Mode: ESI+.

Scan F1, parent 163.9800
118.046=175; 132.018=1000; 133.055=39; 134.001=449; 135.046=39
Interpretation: Reads as inorganic or metal-containing ion. A better scan would help confirm this. RT = 1030 s

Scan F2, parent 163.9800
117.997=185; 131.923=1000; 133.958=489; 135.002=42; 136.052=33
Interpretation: Reads as inorganic or metal-containing ion. A better scan would help confirm this. RT = 1031 s

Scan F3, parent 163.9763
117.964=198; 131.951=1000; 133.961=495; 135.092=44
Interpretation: Reads as inorganic or metal-containing ion. RT = 1031 s

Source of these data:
Organism or sample type: Homo sapiens
MS platform: LTQ Orbitrap Velos (Thermo Scientific)
Material: maternal plasma
Title: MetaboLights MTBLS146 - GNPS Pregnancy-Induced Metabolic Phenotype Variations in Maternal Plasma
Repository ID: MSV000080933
